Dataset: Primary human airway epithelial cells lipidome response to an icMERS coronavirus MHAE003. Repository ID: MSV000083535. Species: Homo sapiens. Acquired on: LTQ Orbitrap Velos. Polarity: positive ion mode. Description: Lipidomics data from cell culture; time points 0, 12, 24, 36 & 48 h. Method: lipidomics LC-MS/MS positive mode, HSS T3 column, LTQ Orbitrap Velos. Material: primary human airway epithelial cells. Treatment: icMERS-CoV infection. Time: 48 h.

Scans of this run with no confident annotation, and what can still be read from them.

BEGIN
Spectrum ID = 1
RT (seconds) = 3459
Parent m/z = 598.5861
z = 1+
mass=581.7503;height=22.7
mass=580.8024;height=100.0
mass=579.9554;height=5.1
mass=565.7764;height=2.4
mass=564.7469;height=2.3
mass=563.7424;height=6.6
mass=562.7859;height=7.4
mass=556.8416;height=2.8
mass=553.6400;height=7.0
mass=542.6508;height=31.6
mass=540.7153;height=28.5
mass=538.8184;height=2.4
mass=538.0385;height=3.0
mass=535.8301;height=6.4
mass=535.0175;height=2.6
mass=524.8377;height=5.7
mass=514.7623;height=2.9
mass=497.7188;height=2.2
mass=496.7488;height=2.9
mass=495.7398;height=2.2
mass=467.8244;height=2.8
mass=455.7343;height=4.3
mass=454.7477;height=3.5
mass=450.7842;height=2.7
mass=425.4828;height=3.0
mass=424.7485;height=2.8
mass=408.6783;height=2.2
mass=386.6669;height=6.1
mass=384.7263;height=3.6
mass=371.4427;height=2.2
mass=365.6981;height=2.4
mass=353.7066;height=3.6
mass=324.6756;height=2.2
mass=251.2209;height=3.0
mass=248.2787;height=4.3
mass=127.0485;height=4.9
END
Likely inorganic or metal-containing ion. Estimated probability 0.65.

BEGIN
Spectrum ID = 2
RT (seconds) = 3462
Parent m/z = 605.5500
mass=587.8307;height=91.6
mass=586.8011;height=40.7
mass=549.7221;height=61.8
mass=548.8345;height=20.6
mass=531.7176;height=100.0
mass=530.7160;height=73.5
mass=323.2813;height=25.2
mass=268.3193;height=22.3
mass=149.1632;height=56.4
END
Composition C39H73O4+; not identified further. A better scan would help confirm this.

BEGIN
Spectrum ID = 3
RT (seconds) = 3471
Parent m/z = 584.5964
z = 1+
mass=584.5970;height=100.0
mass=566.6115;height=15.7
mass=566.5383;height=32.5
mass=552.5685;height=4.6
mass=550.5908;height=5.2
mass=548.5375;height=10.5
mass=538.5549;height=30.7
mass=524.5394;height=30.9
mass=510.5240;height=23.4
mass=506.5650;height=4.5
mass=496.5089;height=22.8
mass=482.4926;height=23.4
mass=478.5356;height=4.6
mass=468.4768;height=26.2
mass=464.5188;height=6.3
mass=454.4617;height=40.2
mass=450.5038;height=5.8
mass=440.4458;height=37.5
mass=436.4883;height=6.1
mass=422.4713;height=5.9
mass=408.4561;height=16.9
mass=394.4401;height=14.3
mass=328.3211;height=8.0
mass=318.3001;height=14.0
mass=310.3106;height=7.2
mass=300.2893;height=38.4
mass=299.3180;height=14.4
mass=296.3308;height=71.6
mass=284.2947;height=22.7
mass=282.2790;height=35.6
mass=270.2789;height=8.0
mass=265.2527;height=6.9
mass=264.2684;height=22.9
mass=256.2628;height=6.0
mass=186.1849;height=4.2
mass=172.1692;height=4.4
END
Tentative composition C37H78NO3+. Estimated probability 0.64.
Peak formulas, by exact mass: 172.1692 C10H22NO+; 186.1849 C11H24NO+; 256.2628 C16H34NO+; 264.2684 C18H34N+; 265.2527 C18H33O+; 270.2789 C17H36NO+; 282.2790 C18H36NO+; 284.2947 C18H38NO+; 296.3308 C20H42N+; 300.2893 C18H38NO2+; 310.3106 C20H40NO+; 318.3001 C18H40NO3+; 328.3211 C20H42NO2+; 394.4401 C27H56N+; 408.4561 C28H58N+; 422.4713 C29H60N+; 436.4883 C30H62N+; 440.4458 C28H58NO2+; 450.5038 C31H64N+; 454.4617 C29H60NO2+; 464.5188 C32H66N+; 468.4768 C30H62NO2+; 478.5356 C33H68N+; 482.4926 C31H64NO2+; 496.5089 C32H66NO2+; 506.5650 C35H72N+; 510.5240 C33H68NO2+; 524.5394 C34H70NO2+; 538.5549 C35H72NO2+; 552.5685 C36H74NO2+; 584.5970 precursor

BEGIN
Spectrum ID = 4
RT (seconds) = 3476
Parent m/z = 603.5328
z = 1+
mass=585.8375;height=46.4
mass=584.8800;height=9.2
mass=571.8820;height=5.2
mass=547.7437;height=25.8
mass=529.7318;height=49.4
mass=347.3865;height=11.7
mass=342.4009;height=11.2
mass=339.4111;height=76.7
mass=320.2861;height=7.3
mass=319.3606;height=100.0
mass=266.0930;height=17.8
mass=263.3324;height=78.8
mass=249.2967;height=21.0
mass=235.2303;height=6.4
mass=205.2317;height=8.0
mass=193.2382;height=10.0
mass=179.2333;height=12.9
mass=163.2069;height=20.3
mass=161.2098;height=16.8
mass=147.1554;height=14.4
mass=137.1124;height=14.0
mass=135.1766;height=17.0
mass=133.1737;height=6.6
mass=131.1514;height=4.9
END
Composition C39H71O4+; not identified further. A better scan would help confirm this.

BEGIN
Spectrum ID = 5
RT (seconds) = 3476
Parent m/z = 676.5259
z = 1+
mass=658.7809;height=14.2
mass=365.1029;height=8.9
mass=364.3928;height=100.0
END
Tentative composition C37H75NO7P+. A better scan would help confirm this. Estimated probability 0.70.
Peak formulas, by exact mass: 364.3928 C25H50N+

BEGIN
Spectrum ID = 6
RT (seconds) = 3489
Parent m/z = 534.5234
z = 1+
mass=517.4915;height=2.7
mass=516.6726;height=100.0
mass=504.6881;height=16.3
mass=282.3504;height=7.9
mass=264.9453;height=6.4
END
Composition C35H68NO2+; not identified further. A better scan would help confirm this. Some main peaks are unassigned, so the spectrum may be mixed.

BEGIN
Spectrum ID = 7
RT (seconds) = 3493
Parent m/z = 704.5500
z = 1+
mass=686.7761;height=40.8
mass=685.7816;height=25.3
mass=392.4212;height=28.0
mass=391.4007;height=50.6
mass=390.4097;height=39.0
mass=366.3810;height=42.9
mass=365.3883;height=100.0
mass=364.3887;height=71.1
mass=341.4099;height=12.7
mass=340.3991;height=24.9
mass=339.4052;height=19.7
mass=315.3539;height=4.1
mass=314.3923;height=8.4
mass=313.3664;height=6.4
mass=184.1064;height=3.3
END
Tentative composition C39H77NO7P+. What was isolated is the M+2 isotope of that ion.

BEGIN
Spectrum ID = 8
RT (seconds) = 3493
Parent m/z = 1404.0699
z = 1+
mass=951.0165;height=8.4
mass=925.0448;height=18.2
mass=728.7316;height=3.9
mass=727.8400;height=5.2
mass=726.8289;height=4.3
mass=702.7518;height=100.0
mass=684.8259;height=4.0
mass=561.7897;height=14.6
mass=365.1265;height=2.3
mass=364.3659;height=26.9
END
Tentative composition C78H153N2O14P2+. Another ion of the same compound would help confirm this. Some main peaks are unassigned, so the spectrum may be mixed.

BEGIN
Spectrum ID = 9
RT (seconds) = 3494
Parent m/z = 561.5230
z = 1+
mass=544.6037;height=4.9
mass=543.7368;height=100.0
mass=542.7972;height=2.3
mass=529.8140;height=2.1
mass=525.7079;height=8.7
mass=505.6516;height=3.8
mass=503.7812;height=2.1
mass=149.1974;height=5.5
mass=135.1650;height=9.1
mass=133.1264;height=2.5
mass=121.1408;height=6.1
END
Tentative composition C37H69O3+. A better scan would help confirm this. Some main peaks are unassigned, so the spectrum may be mixed.

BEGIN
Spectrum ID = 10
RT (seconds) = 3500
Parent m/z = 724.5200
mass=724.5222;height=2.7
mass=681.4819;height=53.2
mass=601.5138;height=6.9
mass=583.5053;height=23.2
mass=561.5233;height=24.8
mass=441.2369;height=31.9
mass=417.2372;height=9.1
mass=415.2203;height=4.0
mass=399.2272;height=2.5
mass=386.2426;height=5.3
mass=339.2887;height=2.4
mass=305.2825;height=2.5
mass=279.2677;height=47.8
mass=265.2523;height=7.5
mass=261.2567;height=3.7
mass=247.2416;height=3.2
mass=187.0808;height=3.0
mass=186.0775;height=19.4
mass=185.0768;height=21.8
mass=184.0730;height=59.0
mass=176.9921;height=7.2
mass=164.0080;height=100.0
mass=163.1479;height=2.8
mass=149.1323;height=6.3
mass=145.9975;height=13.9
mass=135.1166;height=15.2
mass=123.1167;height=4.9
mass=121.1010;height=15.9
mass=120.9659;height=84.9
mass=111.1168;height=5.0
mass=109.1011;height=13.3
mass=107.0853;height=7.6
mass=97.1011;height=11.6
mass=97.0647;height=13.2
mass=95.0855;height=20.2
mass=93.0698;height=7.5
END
Tentative composition C39H76NNaO7P+. A better scan would help confirm this. Estimated probability 0.66.
Peak formulas, by exact mass: 93.0698 C7H9+; 95.0855 C7H11+; 97.0647 C6H9O+; 97.1011 C7H13+; 107.0853 C8H11+; 109.1011 C8H13+; 111.1168 C8H15+; 121.1010 C9H13+; 123.1167 C9H15+; 135.1166 C10H15+; 145.9975 C2H6NNaO3P+; 149.1323 C11H17+; 164.0080 C2H8NNaO4P+; 176.9921 C3H7NaO5P+; 265.2523 C18H33O+; 279.2677 C19H35O+; 386.2426 C18H38NNaO4P+; 415.2203 C19H37NaO6P+; 417.2372 C19H39NaO6P+; 441.2369 C21H39NaO6P+; 583.5053 C37H68NaO3+; 601.5138 C37H70NaO4+; 681.4819 C37H71NaO7P+; 724.5222 precursor

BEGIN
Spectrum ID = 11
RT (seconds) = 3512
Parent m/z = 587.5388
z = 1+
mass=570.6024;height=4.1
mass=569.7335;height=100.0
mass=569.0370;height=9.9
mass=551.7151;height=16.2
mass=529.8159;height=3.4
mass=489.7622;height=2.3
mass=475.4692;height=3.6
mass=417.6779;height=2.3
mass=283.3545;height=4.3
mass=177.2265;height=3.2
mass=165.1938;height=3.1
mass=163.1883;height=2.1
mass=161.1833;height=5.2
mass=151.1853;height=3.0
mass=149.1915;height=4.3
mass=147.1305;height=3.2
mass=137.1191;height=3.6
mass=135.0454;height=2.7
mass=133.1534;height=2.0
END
Tentative composition C39H71O3+. A better scan would help confirm this. Some main peaks are unassigned, so the spectrum may be mixed.

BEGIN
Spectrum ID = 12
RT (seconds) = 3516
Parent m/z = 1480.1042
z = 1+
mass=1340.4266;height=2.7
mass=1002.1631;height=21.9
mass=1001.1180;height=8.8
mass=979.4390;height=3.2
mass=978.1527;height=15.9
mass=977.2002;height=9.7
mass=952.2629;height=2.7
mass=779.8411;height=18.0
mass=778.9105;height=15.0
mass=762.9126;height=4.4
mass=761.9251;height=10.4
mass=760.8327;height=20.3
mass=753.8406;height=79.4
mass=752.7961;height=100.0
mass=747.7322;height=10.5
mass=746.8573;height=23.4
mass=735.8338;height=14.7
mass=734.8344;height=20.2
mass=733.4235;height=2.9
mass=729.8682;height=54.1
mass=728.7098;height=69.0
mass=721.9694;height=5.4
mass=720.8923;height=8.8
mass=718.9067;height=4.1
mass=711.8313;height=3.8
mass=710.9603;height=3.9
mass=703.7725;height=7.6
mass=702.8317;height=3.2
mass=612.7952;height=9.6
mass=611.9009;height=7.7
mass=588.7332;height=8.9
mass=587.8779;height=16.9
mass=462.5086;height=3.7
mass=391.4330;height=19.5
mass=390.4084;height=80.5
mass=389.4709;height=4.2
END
Tentative composition C84H157N2O14P2+. Another ion of the same compound would help confirm this. Some main peaks are unassigned, so the spectrum may be mixed.

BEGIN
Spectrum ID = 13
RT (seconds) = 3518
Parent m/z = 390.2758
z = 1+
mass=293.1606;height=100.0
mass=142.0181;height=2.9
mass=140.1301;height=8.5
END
Composition C20H41NO4P+; not identified further. A better scan would help confirm this.

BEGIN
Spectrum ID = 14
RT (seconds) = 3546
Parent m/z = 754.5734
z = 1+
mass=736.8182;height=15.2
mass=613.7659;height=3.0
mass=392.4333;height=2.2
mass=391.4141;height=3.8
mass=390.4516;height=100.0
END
Composition C43H81NO7P+; not identified further. A better scan would help confirm this. Some main peaks are unassigned, so the spectrum may be mixed.

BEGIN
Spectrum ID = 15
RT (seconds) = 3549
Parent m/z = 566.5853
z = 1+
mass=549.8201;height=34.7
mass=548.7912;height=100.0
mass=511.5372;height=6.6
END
Composition C37H76NO2+; not identified further. A better scan would help confirm this.

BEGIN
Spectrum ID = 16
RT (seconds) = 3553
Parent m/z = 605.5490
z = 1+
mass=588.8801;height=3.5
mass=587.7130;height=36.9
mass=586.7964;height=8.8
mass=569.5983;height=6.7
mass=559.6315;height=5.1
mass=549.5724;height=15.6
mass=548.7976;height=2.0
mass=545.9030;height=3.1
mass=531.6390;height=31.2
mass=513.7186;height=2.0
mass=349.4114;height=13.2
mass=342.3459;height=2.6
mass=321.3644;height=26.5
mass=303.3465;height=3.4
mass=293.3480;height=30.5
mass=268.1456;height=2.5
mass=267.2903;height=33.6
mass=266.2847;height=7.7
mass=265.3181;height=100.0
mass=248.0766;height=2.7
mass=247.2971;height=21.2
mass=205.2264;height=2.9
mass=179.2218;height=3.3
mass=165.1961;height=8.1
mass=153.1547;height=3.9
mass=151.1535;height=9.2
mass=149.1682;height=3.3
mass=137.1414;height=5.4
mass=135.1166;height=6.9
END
Tentative composition C39H73O4+.
